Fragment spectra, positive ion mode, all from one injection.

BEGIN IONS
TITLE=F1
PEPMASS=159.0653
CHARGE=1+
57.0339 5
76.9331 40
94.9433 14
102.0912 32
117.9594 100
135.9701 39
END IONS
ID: Reads as inorganic or metal-containing ion. Estimated probability 0.80. It comes off at 292 s.

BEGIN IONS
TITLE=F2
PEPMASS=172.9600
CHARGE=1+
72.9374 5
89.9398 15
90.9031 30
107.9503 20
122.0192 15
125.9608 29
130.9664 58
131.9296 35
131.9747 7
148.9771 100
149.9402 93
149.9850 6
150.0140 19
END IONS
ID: Reads as inorganic or metal-containing ion. Estimated probability 0.80. It comes off at 299 s.

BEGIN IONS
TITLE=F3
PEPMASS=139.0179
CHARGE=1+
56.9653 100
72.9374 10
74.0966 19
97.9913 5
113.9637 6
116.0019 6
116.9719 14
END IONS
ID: Reads as inorganic or metal-containing ion. Estimated probability 0.80. It comes off at 292 s.

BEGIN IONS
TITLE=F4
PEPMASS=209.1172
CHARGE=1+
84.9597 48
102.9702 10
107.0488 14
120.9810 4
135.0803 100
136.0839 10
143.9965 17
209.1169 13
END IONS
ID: The ion is C12H17O3+. A better scan would help confirm this. Estimated probability 0.97. It comes off at 302 s.

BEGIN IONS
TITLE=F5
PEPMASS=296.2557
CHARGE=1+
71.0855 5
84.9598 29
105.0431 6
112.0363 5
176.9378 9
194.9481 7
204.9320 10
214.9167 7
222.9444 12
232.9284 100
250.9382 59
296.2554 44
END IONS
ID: Reads as inorganic or metal-containing ion. Estimated probability 0.80. It comes off at 300 s.

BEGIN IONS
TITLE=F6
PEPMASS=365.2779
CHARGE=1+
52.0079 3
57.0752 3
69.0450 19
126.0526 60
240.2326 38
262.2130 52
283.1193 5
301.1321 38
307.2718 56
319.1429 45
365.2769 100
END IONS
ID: [M+Na]+ of C19H38N2O3; probably Lauramidopropyl betaine, CCCCCCCCCCCC(=O)NCCC[N+](C)(C)CC(=O)[O-] or a near isomer. Likely class: Carboxylic acids and derivatives. Estimated probability 0.90. It comes off at 293 s.
Candidates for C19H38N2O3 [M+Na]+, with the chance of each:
- 90% Lauramidopropyl betaine, CCCCCCCCCCCC(=O)NCCC[N+](C)(C)CC(=O)[O-]
- 10% none of these

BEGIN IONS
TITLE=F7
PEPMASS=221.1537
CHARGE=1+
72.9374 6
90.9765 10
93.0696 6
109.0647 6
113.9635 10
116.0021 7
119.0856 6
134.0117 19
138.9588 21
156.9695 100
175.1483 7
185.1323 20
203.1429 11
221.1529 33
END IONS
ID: Neutral losses: H2O to 203.1429, 2 H2O to 185.1323. The ion is C14H21O2+. A better scan would help confirm this. Some main peaks are unassigned, so the spectrum may be mixed. It comes off at 292 s.

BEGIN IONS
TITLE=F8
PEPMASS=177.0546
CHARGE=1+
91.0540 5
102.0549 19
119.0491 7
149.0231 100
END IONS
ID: Neutral losses: C2H4 to 149.0231. Likely formula C10H8O3 ([M+H]+, ion C10H9O3+). Estimated probability 0.87. It comes off at 299 s.
Candidates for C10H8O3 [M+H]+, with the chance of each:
- 23% 2-(1,7a-dihydro-2-benzofuran-1-yl)-2-oxoacetaldehyde, O=CC(=O)C1OC=C2C=CC=CC21
- 13% 1a-methyl-7aH-oxireno[2,3-b]chromen-7-one, CC12Oc3ccccc3C(=O)C1O2
- 8% 4-(1,3-dioxol-2-yl)benzaldehyde, O=Cc1ccc(C2OC=CO2)cc1
- 56% none of these

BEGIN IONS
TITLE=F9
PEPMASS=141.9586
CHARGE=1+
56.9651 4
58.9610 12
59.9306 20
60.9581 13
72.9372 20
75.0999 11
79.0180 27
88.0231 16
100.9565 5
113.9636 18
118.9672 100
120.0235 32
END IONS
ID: Reads as inorganic or metal-containing ion. Estimated probability 0.80. It comes off at 302 s.

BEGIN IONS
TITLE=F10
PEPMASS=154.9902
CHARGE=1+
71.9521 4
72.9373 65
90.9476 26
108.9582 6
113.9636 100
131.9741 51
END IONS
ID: Reads as inorganic or metal-containing ion. Estimated probability 0.80. It comes off at 298 s.

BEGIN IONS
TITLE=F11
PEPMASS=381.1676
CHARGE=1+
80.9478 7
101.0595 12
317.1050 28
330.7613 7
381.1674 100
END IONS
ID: Tentative composition C21H26NaO5+. This ion alone may not settle the call. It comes off at 295 s.

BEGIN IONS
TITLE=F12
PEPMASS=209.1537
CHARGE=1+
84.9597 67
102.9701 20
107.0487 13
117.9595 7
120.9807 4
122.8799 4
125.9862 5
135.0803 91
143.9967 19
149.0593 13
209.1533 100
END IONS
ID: Tentative composition C13H21O2+. A better scan would help confirm this. It comes off at 304 s.

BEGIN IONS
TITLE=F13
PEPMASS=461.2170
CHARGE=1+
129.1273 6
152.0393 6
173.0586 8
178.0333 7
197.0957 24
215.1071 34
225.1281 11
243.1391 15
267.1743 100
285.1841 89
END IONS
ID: Neutral losses: C6H8O6 to 285.1841. Likely formula C25H32O8 ([M+H]+, ion C25H33O8+). Estimated probability 0.88. It comes off at 291 s.

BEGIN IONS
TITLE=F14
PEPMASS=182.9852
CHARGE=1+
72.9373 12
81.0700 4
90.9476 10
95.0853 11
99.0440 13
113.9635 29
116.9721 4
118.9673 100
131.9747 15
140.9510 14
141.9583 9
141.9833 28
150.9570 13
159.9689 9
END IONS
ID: Reads as inorganic or metal-containing ion. Estimated probability 0.80. It comes off at 306 s.

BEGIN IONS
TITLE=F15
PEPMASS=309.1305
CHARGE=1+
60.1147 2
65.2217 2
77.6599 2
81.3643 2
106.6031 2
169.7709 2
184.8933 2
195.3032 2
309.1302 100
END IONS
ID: Tentative composition C14H22NaO6+. This ion alone may not settle the call. It comes off at 293 s.

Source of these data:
Sample origin: Homo sapiens
Instrument: Q Exactive
Run details: material: blood plasma; extract: methanol-water (4:1); time: Visit1; clinical group: sleep deprivation; sampling clock time: 17:20; method: C18 positive mode Q Exactive
Study: ONR Primary - Human-Plasma
Keywords: GNPS, metabolomics, sleep, humans
